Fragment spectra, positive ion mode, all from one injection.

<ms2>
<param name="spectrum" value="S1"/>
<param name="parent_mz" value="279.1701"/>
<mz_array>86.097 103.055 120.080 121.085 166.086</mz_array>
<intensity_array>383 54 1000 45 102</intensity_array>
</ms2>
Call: [M+H]+ of C15H22N2O3; a weak lead is H-Phe-Leu-OH, CC(C)CC(NC(=O)C(N)Cc1ccccc1)C(=O)O or something close to it. Retention time: 3.4 min.
Fragment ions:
  166.086 = C9H12NO2+
  120.080 = C8H10N+
  86.097 = C5H12N+

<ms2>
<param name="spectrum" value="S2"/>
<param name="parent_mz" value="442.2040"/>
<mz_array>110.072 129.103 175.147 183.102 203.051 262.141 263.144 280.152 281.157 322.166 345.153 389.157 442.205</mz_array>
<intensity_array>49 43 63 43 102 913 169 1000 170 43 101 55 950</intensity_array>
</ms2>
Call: Ion C19H33NNaO9+, likely [M+Na]+ of C19H33NO9; structure open. Retention time: 3.5 min.
Fragment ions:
  442.205 = C19H33NNaO9+ (precursor)
  345.153 = C16H25O8+ loss of C3H8NNaO
  280.152 = C13H23NNaO4+
  262.141 = C13H21NNaO3+
  183.102 = C10H15O3+

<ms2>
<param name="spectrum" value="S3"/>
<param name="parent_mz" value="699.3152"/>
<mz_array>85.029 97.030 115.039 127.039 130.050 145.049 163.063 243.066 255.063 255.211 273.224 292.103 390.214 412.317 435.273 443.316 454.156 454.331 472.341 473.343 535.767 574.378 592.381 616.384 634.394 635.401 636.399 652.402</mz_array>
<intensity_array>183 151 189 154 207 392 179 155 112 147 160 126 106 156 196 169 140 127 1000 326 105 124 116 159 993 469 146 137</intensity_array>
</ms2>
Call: Fragments with one fitting formula: 130.050 C5H8NO3+, 127.039 C6H7O3+, 115.039 C5H7O3+, 85.029 C4H5O2+. No formula scored well. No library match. Retention time: 3.9 min.

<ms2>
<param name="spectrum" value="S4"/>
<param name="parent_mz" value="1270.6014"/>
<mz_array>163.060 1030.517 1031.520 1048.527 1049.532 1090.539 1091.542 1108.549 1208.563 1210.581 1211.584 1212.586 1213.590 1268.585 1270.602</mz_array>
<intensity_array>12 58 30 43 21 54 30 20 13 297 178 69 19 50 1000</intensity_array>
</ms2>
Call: Ion C58H96NO29+, likely [M+H]+ of C58H95NO29; structure open. Likely class: Steroids and steroid derivatives. Retention time: 3.9 min.
Ranked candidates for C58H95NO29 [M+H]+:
  0.47 Esculeoside A, CC(=O)OC1CC(COC2OC(CO)C(O)C(O)C2O)CNC12OC1CC3C4CCC5CC(OC6OC(CO)C(OC7OC(CO)C(O)C(OC8OCC(O)C(O)C8O)C7OC7OC(CO)C(O)C(O)C7O)C(O)C6O)CCC5(C)C4CCC3(C)C1C2C
  0.09 CC(=O)OC1C(OC2OC(CO)C(O)C(O)C2O)C(C)CNC12OC1CC3C4CCC5CC(OC6OC(CO)C(OC7OC(CO)C(O)C(OC8OCC(O)C(O)C8O)C7OC7OC(CO)C(O)C(O)C7O)C(O)C6O)CCC5(C)C4CCC3(C)C1C2C
  0.09 CC(=O)OC1CC(COC2OC(CO)C(O)C(O)C2O)CNC12OC1CC3C4CCC5CC(OC6OC(CO)C(OC7OC(CO)C(OC8OCC(O)C(O)C8O)C(O)C7OC7OC(CO)C(O)C(O)C7O)C(O)C6O)CCC5(C)C4CCC3(C)C1C2C
  0.06 CC(=O)OC1CC(COC2OC(CO)C(O)C(O)C2O)CNC12OC1CC3C4CCC5CC(OC6OC(CO)C(OC7OC(CO)C(O)C(O)C7OC7OC(CO)C(O)C(OC8OCC(O)C(O)C8O)C7O)C(O)C6O)CCC5(C)C4CCC3(C)C1C2C
  0.29 something else
Fragment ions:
  1270.602 = C58H96NO29+ (precursor)
  1210.581 = C56H92NO27+ loss of C2H4O2
  1091.542 = C56H83O21+
  1048.527 = C47H84O25+•
  163.060 = C6H11O5+

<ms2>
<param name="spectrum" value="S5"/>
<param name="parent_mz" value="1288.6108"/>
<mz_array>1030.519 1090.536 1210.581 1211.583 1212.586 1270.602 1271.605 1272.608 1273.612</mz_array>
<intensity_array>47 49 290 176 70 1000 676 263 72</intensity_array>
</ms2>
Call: Best ion formula, uncertain: C58H98NO30+. This ion alone may not settle the call. Retention time: 3.9 min.
Fragment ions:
  1270.602 = C58H96NO29+ loss of H2O
  1030.519 = C50H80NO21+

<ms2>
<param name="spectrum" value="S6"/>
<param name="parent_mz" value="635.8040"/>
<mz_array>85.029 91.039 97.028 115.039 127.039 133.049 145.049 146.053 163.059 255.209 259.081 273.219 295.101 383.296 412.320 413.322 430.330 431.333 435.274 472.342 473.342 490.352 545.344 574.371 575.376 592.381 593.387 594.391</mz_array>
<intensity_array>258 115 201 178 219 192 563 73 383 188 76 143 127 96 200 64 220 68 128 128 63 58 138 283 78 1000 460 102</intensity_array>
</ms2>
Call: Fragments with one fitting formula: 127.039 C6H7O3+, 115.039 C5H7O3+, 97.028 C5H5O2+, 91.039 C3H7O3+, 85.029 C4H5O2+. No formula scored well. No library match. Retention time: 4.0 min.

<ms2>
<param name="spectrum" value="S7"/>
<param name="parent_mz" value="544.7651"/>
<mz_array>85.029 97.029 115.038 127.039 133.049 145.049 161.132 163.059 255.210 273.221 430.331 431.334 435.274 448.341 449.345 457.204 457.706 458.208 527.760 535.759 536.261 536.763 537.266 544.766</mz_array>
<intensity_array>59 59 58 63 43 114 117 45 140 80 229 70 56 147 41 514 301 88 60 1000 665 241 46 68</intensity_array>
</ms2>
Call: Fragments with one fitting formula: 161.132 C12H17+, 127.039 C6H7O3+. No formula scored well. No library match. Retention time: 4.1 min.

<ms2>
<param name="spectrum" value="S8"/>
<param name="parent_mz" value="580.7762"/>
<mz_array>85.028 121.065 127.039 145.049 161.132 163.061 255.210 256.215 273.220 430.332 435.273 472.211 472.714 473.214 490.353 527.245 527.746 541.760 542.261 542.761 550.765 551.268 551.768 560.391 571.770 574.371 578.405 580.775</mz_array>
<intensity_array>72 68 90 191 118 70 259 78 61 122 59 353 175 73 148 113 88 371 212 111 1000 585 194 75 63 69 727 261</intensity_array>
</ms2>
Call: Losses from the precursor: CH2O to 550.765. Fragments with one fitting formula: 161.132 C12H17+, 127.039 C6H7O3+, 121.065 C8H9O+, 85.028 C4H5O2+. No formula scored well. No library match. Retention time: 4.1 min.

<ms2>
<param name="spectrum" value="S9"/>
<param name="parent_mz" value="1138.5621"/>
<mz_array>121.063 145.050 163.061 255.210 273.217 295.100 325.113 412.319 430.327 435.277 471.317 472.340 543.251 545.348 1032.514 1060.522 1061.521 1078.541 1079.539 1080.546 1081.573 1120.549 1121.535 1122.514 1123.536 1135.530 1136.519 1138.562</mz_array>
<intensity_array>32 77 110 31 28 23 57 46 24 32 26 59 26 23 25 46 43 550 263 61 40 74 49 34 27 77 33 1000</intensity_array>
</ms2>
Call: Best ion formula, uncertain: C53H88NO25+. Retention time: 4.2 min.
Fragment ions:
  1138.562 = C53H88NO25+ (precursor)
  1121.535 = C53H85O25+ loss of NH3
  1120.549 = C53H86NO24+ loss of H2O
  1078.541 = C51H84NO23+ loss of C2H4O2
  472.340 = C29H46NO4+
  471.317 = C22H47O10+
  412.319 = C27H42NO2+
  325.113 = C12H21O10+
  255.210 = C19H27+
  163.061 = C6H11O5+
  145.050 = C6H9O4+

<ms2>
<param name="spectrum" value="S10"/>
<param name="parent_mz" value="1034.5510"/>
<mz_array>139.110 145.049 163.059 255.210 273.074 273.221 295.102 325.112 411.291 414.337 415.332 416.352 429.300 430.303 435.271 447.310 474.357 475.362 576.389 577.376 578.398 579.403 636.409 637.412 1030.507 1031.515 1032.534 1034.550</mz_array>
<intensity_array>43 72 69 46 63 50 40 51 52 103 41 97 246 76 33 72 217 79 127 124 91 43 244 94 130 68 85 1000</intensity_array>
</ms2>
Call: Ion C50H84NO21+, likely [M+H]+ of C50H83NO21; structure open. Retention time: 4.2 min.
Ranked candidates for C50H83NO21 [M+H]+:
  0.30 Tomatine, CC1CCC2(NC1)OC1CC3C4CCC5CC(OC6OC(CO)C(OC7OC(CO)C(O)C(OC8OCC(O)C(O)C8O)C7OC7OC(CO)C(O)C(O)C7O)C(O)C6O)CCC5(C)C4CCC3(C)C1C2C
  0.04 CC1CCC2(NC1)OC1CC3C4CCC5CC(OC6OC(CO)C(OC7OC(CO)C(OC8OCC(O)C(O)C8O)C(O)C7OC7OC(CO)C(O)C(O)C7O)C(O)C6O)CCC5(C)C4CCC3(C)C1C2C
  0.66 something else
Fragment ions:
  1034.550 = C50H84NO21+ (precursor)
  636.409 = C35H58NO9+
  578.398 = C37H54O5+•
  576.389 = C33H54NO7+
  474.357 = C29H48NO4+
  447.310 = C27H43O5+
  429.300 = C27H41O4+
  416.352 = C27H46NO2+
  414.337 = C27H44NO2+
  411.291 = C30H37N+•
  325.112 = C12H21O10+
  295.102 = C11H19O9+
  273.221 = C19H29O+
  273.074 = C15H13O5+
  255.210 = C19H27+
  163.059 = C6H11O5+
  145.049 = C6H9O4+

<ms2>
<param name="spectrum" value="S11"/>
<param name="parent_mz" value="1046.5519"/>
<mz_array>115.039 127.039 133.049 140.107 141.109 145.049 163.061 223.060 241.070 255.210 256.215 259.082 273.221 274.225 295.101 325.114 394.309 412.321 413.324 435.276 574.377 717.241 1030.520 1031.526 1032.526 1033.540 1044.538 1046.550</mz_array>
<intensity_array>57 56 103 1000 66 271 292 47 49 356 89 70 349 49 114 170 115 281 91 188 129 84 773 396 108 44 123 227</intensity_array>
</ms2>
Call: Best ion formula, uncertain: C51H84NO21+. Retention time: 4.3 min.
Fragment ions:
  1046.550 = C51H84NO21+ (precursor)
  1031.526 = C50H81NO21+•
  1030.520 = C50H80NO21+ loss of CH4
  435.276 = C28H37NO3+•
  412.321 = C27H42NO2+
  394.309 = C27H40NO+
  295.101 = C11H19O9+
  273.221 = C19H29O+
  259.082 = C11H15O7+
  255.210 = C19H27+
  241.070 = C11H13O6+
  223.060 = C11H11O5+
  163.061 = C6H11O5+
  145.049 = C6H9O4+
  140.107 = C8H14NO+
  133.049 = C5H9O4+
  127.039 = C6H7O3+
  115.039 = C5H7O3+

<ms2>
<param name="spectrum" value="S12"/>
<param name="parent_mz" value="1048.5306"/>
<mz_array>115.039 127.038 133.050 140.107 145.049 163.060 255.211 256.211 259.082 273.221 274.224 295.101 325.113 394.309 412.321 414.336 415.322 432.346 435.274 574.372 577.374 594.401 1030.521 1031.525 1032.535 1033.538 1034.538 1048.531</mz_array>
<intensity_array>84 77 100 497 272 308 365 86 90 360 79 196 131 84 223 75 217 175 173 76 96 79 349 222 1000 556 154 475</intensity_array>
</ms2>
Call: Ion C50H82NO22+, likely [M+H]+ of C50H81NO22; structure open. Retention time: 4.4 min.
Fragment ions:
  1048.531 = C50H82NO22+ (precursor)
  1031.525 = C50H81NO21+•
  1030.521 = C50H80NO21+ loss of H2O
  594.401 = C33H56NO8+
  577.374 = C33H53O8+
  435.274 = C25H39O6+
  432.346 = C27H46NO3+
  415.322 = C30H41N+•
  414.336 = C27H44NO2+
  412.321 = C27H42NO2+
  394.309 = C27H40NO+
  325.113 = C12H21O10+
  273.221 = C19H29O+
  259.082 = C11H15O7+
  255.211 = C19H27+
  163.060 = C6H11O5+
  145.049 = C6H9O4+
  140.107 = C8H14NO+
  133.050 = C5H9O4+
  127.038 = C6H7O3+
  115.039 = C5H7O3+

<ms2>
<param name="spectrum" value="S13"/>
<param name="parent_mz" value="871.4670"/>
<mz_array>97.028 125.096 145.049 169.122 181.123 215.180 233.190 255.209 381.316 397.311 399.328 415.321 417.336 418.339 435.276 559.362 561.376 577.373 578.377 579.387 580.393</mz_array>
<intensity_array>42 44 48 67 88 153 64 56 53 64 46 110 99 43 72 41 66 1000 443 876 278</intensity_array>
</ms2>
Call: Best ion formula, uncertain: C44H71O17+. Retention time: 4.4 min.
Fragment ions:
  579.387 = C33H55O8+
  577.373 = C33H53O8+
  559.362 = C33H51O7+
  417.336 = C27H45O3+
  415.321 = C27H43O3+
  397.311 = C27H41O2+
  381.316 = C27H41O+
  233.190 = C16H25O+
  215.180 = C16H23+
  181.123 = C11H17O2+
  169.122 = C10H17O2+
  145.049 = C6H9O4+
  125.096 = C8H13O+
  97.028 = C5H5O2+

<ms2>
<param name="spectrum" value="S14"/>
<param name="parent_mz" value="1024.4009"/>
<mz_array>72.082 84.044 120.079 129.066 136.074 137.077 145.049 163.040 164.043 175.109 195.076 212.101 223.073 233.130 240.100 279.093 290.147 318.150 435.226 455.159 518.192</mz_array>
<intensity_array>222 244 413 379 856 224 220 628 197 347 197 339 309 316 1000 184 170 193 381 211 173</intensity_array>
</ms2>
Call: Fragments with one fitting formula: 129.066 C5H9N2O2+, 84.044 C4H6NO+. No formula scored well. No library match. Retention time: 4.6 min.

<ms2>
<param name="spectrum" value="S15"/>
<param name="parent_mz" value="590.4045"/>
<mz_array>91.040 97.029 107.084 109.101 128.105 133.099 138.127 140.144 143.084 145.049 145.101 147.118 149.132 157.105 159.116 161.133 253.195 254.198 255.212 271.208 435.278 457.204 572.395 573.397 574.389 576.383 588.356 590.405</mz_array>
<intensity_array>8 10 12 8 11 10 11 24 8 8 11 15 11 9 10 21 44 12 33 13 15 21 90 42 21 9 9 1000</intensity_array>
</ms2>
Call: Ion formula C34H56NO7+; adduct and structure open. Retention time: 4.6 min.

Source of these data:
Source given for the study: food metagenome
MS platform: maXis
Material: tomato
Method: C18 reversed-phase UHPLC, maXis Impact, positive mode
Extract: ethanol
Time: Day 1
Study: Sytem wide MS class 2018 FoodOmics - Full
